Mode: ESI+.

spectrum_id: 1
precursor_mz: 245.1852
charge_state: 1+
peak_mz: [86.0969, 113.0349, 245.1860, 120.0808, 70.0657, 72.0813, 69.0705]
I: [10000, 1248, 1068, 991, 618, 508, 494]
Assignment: [M+H]+ of C12H24N2O3; probably H-Leu-Ile-OH, CCC(C)C(NC(=O)C(N)CC(C)C)C(=O)O or a near isomer. Retention 366 s.
Assigned peaks: 69.0705 C5H9+; 70.0657 C4H8N+; 72.0813 C4H10N+; 86.0969 C5H12N+; 113.0349 C4H5N2O2+; 120.0808 C8H10N+; 245.1860 precursor
Possible structures for C12H24N2O3 [M+H]+ (probability): H-Leu-Ile-OH, CCC(C)C(NC(=O)C(N)CC(C)C)C(=O)O (5%); Leucylleucine, CC(C)CC(N)C(=O)NC(CC(C)C)C(=O)O (5%); H-Ile-Leu-OH, CCC(C)C(N)C(=O)NC(CC(C)C)C(=O)O (5%); Isoleucylisoleucine, CCC(C)C(N)C(=O)NC(C(=O)O)C(C)CC (4%); none of these (81%)

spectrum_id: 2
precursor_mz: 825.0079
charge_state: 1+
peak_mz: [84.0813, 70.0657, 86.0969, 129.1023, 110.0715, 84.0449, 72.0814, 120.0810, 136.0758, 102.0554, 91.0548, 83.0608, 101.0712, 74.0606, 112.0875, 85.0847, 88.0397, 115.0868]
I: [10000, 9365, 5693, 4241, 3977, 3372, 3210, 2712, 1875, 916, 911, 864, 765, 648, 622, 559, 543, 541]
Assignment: By mass alone: 120.0810 C8H10N+, 115.0868 C5H11N2O+, 110.0715 C5H8N3+, 102.0554 C4H8NO2+, 101.0712 C4H9N2O+, 91.0548 C7H7+, 88.0397 C3H6NO2+, 86.0969 C5H12N+, 84.0813 C5H10N+, 84.0449 C4H6NO+, 83.0608 C4H7N2+, 74.0606 C3H8NO+, 72.0814 C4H10N+, 70.0657 C4H8N+. Formula: undetermined. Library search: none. Retention 367 s.

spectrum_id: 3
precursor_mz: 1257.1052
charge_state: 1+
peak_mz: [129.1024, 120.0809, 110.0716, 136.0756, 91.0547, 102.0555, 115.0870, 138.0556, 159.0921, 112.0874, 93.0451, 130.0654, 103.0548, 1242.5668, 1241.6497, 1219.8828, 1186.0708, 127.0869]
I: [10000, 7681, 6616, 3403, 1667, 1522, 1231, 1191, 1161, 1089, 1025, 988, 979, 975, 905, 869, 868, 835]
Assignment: By mass alone: 159.0921 C10H11N2+, 138.0556 C7H8NO2+, 130.0654 C9H8N+, 120.0809 C8H10N+, 115.0870 C5H11N2O+, 110.0716 C5H8N3+, 103.0548 C8H7+, 102.0555 C4H8NO2+, 93.0451 C5H5N2+, 91.0547 C7H7+. Formula: undetermined. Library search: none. Retention 368 s.

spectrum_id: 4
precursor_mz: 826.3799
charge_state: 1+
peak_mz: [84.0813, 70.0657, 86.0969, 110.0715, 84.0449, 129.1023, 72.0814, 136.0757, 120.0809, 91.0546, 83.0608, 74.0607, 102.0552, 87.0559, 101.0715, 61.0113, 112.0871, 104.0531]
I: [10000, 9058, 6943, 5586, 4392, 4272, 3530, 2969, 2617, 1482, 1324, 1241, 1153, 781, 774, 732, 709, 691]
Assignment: By mass alone: 120.0809 C8H10N+, 112.0871 C5H10N3+, 110.0715 C5H8N3+, 102.0552 C4H8NO2+, 101.0715 C4H9N2O+, 91.0546 C7H7+, 87.0559 C3H7N2O+, 86.0969 C5H12N+, 84.0813 C5H10N+, 84.0449 C4H6NO+, 83.0608 C4H7N2+, 74.0607 C3H8NO+, 72.0814 C4H10N+, 70.0657 C4H8N+. Formula: undetermined. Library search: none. Retention 368 s.

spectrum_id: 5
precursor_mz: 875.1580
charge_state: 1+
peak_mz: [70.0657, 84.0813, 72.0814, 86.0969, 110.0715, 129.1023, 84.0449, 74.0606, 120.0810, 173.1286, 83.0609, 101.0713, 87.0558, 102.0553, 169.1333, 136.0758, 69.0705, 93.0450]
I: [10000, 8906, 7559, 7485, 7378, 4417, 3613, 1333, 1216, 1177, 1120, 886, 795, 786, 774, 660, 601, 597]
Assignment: By mass alone: 120.0810 C8H10N+, 110.0715 C5H8N3+, 102.0553 C4H8NO2+, 101.0713 C4H9N2O+, 93.0450 C5H5N2+, 87.0558 C3H7N2O+, 86.0969 C5H12N+, 84.0813 C5H10N+, 84.0449 C4H6NO+, 83.0609 C4H7N2+, 74.0606 C3H8NO+, 72.0814 C4H10N+, 70.0657 C4H8N+, 69.0705 C5H9+. Formula: undetermined. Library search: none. Retention 369 s.

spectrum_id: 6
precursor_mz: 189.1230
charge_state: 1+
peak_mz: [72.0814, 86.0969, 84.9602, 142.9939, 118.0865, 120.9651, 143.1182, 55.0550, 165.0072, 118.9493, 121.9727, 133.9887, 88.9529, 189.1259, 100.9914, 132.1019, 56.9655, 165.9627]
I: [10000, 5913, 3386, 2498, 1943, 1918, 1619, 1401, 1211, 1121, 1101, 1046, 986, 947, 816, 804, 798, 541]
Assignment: Ion C8H17N2O3+, likely [M+H]+ of C8H16N2O3; structure open. Retention 380 s.
Assigned peaks: 55.0550 C4H7+; 72.0814 C4H10N+; 86.0969 C5H12N+; 118.0865 C5H12NO2+ (loss of C3H5NO); 132.1019 C6H14NO2+ (loss of C2H3NO); 143.1182 C7H15N2O+ (loss of CH2O2); 189.1259 precursor
Possible structures for C8H16N2O3 [M+H]+ (probability): Ala-Val, CC(N)C(=O)NC(C(=O)O)C(C)C (22%); Gly-Ile, CCC(C)C(NC(=O)CN)C(=O)O (6%); none of these (72%)

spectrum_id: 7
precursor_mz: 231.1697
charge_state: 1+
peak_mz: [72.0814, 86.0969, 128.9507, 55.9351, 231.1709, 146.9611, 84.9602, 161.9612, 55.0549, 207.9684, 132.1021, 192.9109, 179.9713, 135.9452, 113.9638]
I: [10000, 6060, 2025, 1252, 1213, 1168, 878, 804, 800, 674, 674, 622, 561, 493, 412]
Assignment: Ion formula probably C11H23N2O3+. The call may need more than this one scan. Retention 391 s.
Assigned peaks: 55.0549 C4H7+; 72.0814 C4H10N+; 86.0969 C5H12N+; 132.1021 C6H14NO2+ (loss of C5H9NO); 231.1709 precursor

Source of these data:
Source: Golden Syrian hamster
Acquired on: Q Exactive Plus
This injection: material: gut; health: uninfected; treatment: antibiotics; method: C8 column, positive mode, Q Exactive Plus
Dataset: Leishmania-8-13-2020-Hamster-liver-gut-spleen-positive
